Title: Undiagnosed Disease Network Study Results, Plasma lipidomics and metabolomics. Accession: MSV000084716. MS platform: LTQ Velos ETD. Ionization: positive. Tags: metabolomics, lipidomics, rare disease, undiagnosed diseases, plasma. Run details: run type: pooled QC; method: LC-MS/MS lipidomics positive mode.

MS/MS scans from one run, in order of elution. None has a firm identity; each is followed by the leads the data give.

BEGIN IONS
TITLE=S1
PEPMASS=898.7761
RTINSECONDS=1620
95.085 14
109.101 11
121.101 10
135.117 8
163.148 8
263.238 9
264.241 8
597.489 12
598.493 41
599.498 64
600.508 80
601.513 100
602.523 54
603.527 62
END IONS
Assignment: The ion is C57H102NO6+. The selected precursor is its M+2 isotope peak.

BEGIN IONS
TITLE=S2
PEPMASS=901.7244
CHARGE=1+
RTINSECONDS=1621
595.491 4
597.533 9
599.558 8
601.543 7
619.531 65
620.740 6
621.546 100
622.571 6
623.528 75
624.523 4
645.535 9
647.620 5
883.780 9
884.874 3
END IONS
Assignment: Best ion formula, uncertain: C57H98NaO6+. A better scan would help confirm this. (p = 0.73).
Annotated peaks: 599.558: C37H75O5+ | 601.543: C36H73O6+ | 619.531: C39H71O5+ | 621.546: C39H73O5+

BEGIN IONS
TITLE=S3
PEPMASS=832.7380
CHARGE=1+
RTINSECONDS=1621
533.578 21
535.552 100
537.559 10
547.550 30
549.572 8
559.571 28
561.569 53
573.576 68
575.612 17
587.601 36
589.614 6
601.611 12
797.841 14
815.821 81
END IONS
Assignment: Best ion formula, uncertain: C52H98NO6+.

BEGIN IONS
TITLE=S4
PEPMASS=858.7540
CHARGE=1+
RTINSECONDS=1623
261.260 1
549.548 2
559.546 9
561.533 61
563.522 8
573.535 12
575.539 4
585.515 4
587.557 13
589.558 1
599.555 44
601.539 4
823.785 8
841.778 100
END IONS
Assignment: Best ion formula, uncertain: C54H100NO6+. Some main peaks are unassigned, so the spectrum may be mixed.

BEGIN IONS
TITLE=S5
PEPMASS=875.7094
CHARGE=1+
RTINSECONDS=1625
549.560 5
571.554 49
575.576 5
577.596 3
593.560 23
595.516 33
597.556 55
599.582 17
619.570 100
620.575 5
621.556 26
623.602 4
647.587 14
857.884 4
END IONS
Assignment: The ion is C55H96NaO6+. A better scan would help confirm this.

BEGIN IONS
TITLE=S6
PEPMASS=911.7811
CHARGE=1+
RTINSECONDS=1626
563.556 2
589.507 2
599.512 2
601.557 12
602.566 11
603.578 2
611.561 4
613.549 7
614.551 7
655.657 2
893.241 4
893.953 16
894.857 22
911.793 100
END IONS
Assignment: The ion is C57H103N2O6+. This ion alone may not settle the call. (p = 0.92).
Annotated peaks: 563.556: C41H71+ | 601.557: C40H73O3+ | 602.566: C43H72N+ | 611.561: C38H75O5+ | 613.549: C36H73N2O5+ | 614.551: C40H72NO3+

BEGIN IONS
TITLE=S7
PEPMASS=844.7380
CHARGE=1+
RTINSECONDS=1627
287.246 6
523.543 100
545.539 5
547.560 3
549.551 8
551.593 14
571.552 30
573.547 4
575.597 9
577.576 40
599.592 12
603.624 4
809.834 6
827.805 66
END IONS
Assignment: Best ion formula, uncertain: C53H98NO6+.

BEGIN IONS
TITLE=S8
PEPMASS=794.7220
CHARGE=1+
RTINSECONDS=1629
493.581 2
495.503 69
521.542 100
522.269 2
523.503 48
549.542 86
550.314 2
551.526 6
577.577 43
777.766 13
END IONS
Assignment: Best ion formula, uncertain: C49H96NO6+. A better scan would help confirm this.
